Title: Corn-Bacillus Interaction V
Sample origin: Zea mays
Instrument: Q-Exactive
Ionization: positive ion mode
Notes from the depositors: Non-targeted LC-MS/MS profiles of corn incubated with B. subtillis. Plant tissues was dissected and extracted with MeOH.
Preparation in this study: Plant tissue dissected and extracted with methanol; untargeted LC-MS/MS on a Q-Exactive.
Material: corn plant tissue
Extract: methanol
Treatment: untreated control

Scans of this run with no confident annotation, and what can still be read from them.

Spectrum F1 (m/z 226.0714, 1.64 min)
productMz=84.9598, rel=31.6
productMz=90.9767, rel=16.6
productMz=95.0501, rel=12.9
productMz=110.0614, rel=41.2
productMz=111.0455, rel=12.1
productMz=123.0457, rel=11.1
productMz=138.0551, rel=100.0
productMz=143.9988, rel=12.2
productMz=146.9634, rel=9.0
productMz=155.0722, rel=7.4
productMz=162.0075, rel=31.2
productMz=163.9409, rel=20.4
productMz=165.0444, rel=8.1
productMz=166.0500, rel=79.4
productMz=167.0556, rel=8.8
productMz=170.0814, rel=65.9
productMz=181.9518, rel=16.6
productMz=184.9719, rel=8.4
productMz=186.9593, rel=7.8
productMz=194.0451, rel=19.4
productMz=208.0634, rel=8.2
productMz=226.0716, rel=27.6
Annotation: C10H12NO5+; most likely C10H11NO5 as [M+H]+. No structure assigned. This scan alone may not settle the call. Confidence 0.89.
Peaks:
- 95.0501 C6H7O+
- 138.0551 C7H8NO2+ (loss of C3H4O3)
- 166.0500 C8H8NO3+ (loss of C2H4O2)
- 170.0814 C8H12NO3+ (loss of C2O2)
- 194.0451 C9H8NO4+ (loss of CH4O)
- 226.0716 C10H12NO5+ precursor

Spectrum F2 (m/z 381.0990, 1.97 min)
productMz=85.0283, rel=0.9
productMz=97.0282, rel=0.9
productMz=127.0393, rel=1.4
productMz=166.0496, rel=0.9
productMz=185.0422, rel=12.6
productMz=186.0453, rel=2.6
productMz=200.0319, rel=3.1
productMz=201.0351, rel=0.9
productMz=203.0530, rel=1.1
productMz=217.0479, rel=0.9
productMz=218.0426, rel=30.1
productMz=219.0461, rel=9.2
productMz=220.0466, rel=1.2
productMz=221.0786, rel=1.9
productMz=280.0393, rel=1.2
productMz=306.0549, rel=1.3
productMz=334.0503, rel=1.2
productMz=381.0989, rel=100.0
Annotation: Tentatively HMBOA + O-Hex, COc1ccc2c(c1)OC(OC1OC(CO)C(O)C(O)C1O)C(=O)N2 or a related isomer (C15H19NO9, [M+Na]+). What was isolated is the M+1 isotope of that ion. Confidence 0.66.

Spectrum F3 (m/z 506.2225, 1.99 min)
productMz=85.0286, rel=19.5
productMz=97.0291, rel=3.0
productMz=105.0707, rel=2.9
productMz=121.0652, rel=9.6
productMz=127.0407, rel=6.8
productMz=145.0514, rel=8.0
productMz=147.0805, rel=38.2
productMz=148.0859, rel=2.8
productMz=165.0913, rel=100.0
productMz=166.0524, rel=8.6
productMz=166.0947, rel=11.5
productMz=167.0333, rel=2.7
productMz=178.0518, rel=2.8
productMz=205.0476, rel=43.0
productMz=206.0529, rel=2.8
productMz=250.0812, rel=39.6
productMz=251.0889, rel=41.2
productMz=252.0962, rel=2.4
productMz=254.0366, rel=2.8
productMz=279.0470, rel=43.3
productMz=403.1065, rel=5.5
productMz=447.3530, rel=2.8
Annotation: C22H36NO12+; most likely C22H32O12 as [M+NH4]+. No structure assigned.

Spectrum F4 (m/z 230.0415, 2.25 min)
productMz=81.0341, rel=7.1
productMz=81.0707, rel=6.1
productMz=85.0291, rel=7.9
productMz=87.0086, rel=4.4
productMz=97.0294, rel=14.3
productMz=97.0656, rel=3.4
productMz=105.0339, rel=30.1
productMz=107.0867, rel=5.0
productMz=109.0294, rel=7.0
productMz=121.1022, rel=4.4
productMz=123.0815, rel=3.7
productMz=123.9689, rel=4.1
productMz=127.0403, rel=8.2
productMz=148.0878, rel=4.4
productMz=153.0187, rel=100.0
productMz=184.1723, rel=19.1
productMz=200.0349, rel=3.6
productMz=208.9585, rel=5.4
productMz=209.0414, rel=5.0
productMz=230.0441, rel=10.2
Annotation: Low-mass fragments fit 85.0291 C4H5O2+, 81.0341 C5H5O+. Formula candidates: C7H8N3O6+ (40% of fragment height). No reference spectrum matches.

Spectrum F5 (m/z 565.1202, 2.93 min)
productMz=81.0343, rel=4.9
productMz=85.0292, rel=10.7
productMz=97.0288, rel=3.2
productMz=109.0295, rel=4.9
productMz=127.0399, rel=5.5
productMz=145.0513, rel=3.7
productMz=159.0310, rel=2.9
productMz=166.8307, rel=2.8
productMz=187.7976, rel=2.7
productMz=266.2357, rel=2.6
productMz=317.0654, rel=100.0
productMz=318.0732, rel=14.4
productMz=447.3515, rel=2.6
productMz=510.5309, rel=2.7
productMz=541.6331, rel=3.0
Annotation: [M+H]+ of C25H24O15; probably Isorhamnetin 3-(6''-malonylglucoside), COc1cc(-c2oc3cc(O)cc(O)c3c(=O)c2OC2OC(COC(=O)CC(=O)O)C(O)C(O)C2O)ccc1O or a near isomer. Class: Flavonoids. Confidence 0.89.
Peaks:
- 81.0343 C5H5O+
- 85.0292 C4H5O2+
- 127.0399 C6H7O3+
- 317.0654 C16H13O7+
- 318.0732 C16H14O7+•
Structure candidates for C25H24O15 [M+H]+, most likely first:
- Isorhamnetin 3-(6''-malonylglucoside), COc1cc(-c2oc3cc(O)cc(O)c3c(=O)c2OC2OC(COC(=O)CC(=O)O)C(O)C(O)C2O)ccc1O: 0.47
- other: 0.53

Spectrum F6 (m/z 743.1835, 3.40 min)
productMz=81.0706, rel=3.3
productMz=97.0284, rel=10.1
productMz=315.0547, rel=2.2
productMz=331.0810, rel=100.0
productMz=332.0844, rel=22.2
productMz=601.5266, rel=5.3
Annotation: Formula candidates: C35H35O18+ (75% of fragment height). If right, neutral C35H34O18, [M+H]+. Assuming C35H35O18+: fragment formulas: 331.0810 C17H15O7+, 97.0284 C5H5O2+. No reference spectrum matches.

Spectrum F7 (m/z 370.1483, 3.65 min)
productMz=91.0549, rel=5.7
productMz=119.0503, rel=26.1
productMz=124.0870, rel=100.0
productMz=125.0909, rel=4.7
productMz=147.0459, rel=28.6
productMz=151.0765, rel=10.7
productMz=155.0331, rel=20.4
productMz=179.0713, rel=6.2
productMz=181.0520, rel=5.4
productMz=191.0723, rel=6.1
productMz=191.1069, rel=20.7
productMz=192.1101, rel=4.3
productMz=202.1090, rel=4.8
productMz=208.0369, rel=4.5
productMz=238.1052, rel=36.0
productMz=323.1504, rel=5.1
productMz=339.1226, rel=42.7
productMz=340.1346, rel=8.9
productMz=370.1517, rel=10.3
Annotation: Neutral losses: C5H8O4 to 238.1052. Low-mass fragments fit 91.0549 C7H7+. No formula scored well. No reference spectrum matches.

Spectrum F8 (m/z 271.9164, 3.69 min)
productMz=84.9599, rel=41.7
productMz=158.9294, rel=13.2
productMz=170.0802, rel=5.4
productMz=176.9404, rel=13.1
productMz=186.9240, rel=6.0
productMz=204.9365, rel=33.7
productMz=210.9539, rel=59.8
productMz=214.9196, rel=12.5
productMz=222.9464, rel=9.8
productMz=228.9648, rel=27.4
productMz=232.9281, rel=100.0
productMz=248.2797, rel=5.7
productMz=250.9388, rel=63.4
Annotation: Reads as inorganic or metal-containing ion. Confidence 0.80.

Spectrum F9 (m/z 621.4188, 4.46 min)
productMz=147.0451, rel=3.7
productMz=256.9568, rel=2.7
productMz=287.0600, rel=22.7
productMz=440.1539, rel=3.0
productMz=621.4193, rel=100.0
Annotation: Ion formula probably C30H62NaO11+. This ion alone may not settle the call.

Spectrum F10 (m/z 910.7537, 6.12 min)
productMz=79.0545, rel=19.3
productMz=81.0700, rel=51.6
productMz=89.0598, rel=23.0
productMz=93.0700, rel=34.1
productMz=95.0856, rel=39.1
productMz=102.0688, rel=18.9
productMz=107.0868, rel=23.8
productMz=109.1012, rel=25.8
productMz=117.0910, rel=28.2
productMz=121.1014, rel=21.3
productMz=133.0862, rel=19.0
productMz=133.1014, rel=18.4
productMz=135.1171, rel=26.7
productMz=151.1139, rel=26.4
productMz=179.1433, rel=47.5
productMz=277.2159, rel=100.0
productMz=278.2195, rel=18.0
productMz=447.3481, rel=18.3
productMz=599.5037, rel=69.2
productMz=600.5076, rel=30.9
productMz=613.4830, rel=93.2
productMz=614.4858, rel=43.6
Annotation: Ion formula probably C57H100NO7+.
Peaks:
- 79.0545 C6H7+
- 81.0700 C6H9+
- 93.0700 C7H9+
- 95.0856 C7H11+
- 109.1012 C8H13+
- 117.0910 C6H13O2+
- 121.1014 C9H13+
- 133.1014 C10H13+
- 135.1171 C10H15+
- 179.1433 C12H19O+
- 277.2159 C18H29O2+
- 447.3481 C28H47O4+
- 599.5037 C39H67O4+
- 613.4830 C39H65O5+

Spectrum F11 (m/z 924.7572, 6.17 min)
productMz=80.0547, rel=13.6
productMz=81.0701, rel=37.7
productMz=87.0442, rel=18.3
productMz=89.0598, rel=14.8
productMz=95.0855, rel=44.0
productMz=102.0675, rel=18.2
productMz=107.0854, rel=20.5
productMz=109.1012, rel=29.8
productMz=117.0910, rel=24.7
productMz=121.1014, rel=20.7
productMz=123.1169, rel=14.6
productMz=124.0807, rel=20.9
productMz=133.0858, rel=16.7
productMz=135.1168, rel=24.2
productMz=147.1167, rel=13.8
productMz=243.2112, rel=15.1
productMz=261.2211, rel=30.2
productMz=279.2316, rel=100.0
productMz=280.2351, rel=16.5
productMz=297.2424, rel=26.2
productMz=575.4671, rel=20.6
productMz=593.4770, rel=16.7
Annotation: Ion formula probably C54H102NO10+.
Peaks:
- 81.0701 C6H9+
- 87.0442 C4H7O2+
- 95.0855 C7H11+
- 107.0854 C8H11+
- 109.1012 C8H13+
- 117.0910 C6H13O2+
- 121.1014 C9H13+
- 123.1169 C9H15+
- 135.1168 C10H15+
- 147.1167 C11H15+
- 243.2112 C18H27+
- 261.2211 C18H29O+
- 279.2316 C18H31O2+
- 297.2424 C18H33O3+
- 575.4671 C36H63O5+
- 593.4770 C36H65O6+

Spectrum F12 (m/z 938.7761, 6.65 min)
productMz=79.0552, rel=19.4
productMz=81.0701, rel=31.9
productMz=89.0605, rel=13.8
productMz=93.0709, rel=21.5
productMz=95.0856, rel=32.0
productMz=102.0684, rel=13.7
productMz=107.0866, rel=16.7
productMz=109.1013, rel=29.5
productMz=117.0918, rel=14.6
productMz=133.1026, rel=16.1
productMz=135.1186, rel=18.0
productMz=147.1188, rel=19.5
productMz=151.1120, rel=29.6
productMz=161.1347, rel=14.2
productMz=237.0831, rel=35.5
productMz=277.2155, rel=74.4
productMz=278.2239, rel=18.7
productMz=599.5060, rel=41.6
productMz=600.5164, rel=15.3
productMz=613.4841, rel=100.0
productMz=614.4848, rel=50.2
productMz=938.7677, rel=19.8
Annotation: Low-mass fragments fit 151.1120 C10H15O+, 117.0918 C6H13O2+, 109.1013 C8H13+, 95.0856 C7H11+, 89.0605 C4H9O2+, 81.0701 C6H9+, 79.0552 C6H7+. No formula scored well. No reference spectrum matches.

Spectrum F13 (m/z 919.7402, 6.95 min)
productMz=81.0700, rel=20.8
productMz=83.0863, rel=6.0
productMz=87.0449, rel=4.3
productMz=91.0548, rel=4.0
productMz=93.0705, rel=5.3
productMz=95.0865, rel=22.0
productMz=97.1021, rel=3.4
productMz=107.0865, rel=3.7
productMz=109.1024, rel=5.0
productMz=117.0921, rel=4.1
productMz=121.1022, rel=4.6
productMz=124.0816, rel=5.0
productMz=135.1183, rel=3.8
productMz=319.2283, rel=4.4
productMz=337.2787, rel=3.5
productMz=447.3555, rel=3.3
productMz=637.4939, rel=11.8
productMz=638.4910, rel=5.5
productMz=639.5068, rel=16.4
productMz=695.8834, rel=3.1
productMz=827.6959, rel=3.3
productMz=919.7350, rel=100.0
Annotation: Low-mass fragments fit 97.1021 C7H13+, 95.0865 C7H11+, 93.0705 C7H9+, 91.0548 C7H7+, 87.0449 C4H7O2+, 83.0863 C6H11+, 81.0700 C6H9+. Possible markers: 91.0548 (benzyl or tropylium). No formula scored well. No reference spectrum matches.
